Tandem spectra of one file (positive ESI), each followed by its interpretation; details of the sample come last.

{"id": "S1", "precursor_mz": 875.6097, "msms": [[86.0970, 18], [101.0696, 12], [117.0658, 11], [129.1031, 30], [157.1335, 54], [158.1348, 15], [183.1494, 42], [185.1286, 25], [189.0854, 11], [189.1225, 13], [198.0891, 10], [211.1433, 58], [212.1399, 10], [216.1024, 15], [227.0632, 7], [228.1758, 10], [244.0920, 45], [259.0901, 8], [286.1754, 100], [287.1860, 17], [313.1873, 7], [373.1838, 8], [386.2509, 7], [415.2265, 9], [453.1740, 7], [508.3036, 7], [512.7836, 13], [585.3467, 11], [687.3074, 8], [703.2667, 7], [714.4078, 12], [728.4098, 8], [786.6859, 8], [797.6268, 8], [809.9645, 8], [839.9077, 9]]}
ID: Low-mass fragments fit 157.1335 C8H17N2O+, 117.0658 C4H9N2O2+, 86.0970 C5H12N+. Possible markers: 86.0970 (leucine or isoleucine immonium). Formula: undetermined. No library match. RT = 223 s

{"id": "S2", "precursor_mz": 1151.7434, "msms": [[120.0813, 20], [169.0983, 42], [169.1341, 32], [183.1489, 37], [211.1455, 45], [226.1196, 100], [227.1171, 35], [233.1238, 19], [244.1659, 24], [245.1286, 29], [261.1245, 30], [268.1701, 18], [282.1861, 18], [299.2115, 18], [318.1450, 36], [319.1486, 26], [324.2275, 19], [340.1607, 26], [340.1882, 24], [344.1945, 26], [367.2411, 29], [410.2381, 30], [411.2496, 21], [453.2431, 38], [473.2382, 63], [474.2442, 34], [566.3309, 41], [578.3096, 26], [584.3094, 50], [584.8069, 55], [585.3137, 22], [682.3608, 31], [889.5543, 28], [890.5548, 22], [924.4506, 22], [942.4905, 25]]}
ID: Low-mass fragments fit 169.1341 C9H17N2O+, 120.0813 C8H10N+. Possible markers: 120.0813 (phenylalanine immonium). Formula: undetermined. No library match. RT = 290 s

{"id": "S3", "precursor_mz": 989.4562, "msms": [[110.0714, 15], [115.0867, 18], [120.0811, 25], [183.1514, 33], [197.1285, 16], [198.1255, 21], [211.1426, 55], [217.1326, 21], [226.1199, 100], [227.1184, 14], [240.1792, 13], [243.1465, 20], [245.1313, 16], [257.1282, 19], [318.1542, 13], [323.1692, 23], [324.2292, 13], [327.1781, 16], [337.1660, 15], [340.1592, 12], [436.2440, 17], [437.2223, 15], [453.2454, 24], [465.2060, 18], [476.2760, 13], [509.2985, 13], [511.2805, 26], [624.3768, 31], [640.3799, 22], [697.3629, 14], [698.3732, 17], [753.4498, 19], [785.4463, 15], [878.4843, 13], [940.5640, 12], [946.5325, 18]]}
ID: Low-mass fragments fit 120.0811 C8H10N+, 115.0867 C5H11N2O+. Possible markers: 120.0811 (phenylalanine immonium). Formula: undetermined. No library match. RT = 321 s

{"id": "S4", "precursor_mz": 784.5809, "msms": [[87.0451, 5], [124.9976, 3], [157.1198, 4], [168.0665, 3], [175.1316, 2], [184.0752, 100, "C12H10NO+"], [185.0750, 6], [206.1382, 3], [222.0876, 2], [233.1782, 5], [235.1962, 2], [261.1719, 3], [359.2043, 6], [365.1098, 3], [377.2517, 3], [390.3023, 3], [395.2569, 3], [417.2592, 2], [471.3439, 3], [475.2815, 3], [533.3302, 5], [589.3683, 3], [591.3750, 4], [603.5369, 5], [649.4074, 6], [720.5742, 3], [765.4904, 3], [765.5424, 3], [781.5201, 2], [784.5870, 8, "precursor"]]}
ID: C44H83NO8P+; most likely C44H82NO8P as [M+H]+. No structure assigned. Class: Glycerophospholipids. RT = 592 s

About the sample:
Organism: Homo sapiens
Acquired on: maXis
Method: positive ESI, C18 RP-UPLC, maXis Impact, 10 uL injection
Clinical group: healthy
Material: breast milk
Extract: methanol-water (4:1)
